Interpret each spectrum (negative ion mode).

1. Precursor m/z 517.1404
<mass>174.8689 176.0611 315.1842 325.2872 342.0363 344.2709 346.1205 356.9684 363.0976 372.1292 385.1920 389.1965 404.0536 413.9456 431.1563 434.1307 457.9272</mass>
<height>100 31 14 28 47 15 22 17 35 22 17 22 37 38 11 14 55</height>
Tentative composition C18H29O17-. A better scan would help confirm this. Much of the strong signal is not assigned to this ion. Eluted at 18.2 min. CE 35.

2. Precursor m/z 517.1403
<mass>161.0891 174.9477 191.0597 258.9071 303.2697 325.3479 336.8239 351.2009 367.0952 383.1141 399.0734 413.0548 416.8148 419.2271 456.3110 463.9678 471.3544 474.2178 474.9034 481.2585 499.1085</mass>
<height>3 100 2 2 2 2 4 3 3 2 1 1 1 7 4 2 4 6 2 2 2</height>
Tentative composition C18H29O17-. A better scan would help confirm this. Much of the strong signal is not assigned to this ion. Eluted at 18.3 min. CE 35.

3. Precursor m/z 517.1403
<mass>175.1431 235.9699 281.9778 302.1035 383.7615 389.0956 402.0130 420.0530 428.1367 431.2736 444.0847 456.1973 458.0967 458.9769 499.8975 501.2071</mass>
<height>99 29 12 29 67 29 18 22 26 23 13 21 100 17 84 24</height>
Tentative composition C18H29O17-. A better scan would help confirm this. Much of the strong signal is not assigned to this ion. Eluted at 18.3 min. CE 35.

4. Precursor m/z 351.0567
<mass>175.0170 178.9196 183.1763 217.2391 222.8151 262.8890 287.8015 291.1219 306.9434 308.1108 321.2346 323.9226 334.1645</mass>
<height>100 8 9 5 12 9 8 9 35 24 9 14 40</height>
Tentative composition C12H15O12-. Another ion of the same compound would help confirm this. Much of the strong signal is not assigned to this ion. Eluted at 18.3 min. CE 35.

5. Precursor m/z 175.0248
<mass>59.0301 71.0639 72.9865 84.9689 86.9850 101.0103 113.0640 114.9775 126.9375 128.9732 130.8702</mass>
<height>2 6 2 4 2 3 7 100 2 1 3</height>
Ion formula C6H7O6-; adduct and structure open. A better scan would help confirm this. Much of the strong signal is not assigned to this ion. Eluted at 18.3 min. CE 35.

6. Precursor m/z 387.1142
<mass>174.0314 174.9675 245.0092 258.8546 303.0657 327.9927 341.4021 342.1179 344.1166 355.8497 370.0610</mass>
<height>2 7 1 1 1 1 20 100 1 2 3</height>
Tentative composition C13H23O13-. A better scan would help confirm this. Eluted at 18.3 min. CE 35.

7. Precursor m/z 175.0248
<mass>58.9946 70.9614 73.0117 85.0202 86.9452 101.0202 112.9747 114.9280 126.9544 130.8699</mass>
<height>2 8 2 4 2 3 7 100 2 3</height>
Ion formula C6H7O6-; adduct and structure open. A better scan would help confirm this. Much of the strong signal is not assigned to this ion. Eluted at 18.4 min. CE 35.

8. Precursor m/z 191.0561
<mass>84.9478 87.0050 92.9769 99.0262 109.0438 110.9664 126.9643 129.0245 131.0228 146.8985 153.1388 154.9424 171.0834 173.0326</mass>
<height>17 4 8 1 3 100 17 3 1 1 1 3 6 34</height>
Tentative composition C7H11O6-. Much of the strong signal is not assigned to this ion. The spectrum may be mixed. Eluted at 18.4 min. CE 35.

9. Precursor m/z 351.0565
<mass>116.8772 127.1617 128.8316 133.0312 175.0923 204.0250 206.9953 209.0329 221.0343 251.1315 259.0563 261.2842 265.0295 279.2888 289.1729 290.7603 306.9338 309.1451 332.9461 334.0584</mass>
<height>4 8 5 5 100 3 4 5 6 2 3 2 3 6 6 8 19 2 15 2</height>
Tentative composition C12H15O12-. Another ion of the same compound would help confirm this. Much of the strong signal is not assigned to this ion. Eluted at 18.4 min. CE 35.

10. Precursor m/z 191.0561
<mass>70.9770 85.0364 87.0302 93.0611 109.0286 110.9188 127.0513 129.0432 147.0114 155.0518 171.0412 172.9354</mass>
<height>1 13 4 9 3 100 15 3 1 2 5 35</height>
Tentative composition C7H11O6-. Much of the strong signal is not assigned to this ion. The spectrum may be mixed. Eluted at 18.5 min. CE 35.

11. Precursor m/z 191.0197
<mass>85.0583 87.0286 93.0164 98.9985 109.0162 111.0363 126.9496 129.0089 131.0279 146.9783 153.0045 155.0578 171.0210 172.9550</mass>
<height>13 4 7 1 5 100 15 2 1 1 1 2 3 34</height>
Ion formula C6H7O7-; adduct and structure open. A better scan would help confirm this. Much of the strong signal is not assigned to this ion. The spectrum may be mixed. Eluted at 18.5 min. CE 35.

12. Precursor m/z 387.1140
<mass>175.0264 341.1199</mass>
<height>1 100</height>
Tentative composition C13H23O13-. A better scan would help confirm this. Much of the strong signal is not assigned to this ion. Eluted at 18.5 min. CE 35.

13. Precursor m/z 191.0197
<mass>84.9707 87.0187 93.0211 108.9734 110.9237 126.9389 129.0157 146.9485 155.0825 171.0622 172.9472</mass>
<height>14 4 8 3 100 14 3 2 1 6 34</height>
Ion formula C6H7O7-; adduct and structure open. A better scan would help confirm this. Much of the strong signal is not assigned to this ion. The spectrum may be mixed. Eluted at 18.5 min. CE 35.

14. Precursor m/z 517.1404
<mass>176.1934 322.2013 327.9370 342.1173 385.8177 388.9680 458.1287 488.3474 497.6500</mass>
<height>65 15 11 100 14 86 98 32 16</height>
Tentative composition C18H29O17-. A better scan would help confirm this. Much of the strong signal is not assigned to this ion. Eluted at 18.6 min. CE 35.

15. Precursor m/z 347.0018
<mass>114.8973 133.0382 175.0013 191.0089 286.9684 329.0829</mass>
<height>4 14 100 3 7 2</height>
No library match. Tentative formulas, best first: C11H11N2O7S2-, score 0.21. Eluted at 18.6 min. CE 35.

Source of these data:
Listed for the study as a whole: Petroselinum crispum, blank sample
Mass spectrometer: LTQ-FT (Thermo Fisher Scientific)
Sample metadata: cultivar: Paramount; treatment: greenhouse grown, 34S labeled; tissue: shoot
Project: LC-MS analysis of parsley
Repository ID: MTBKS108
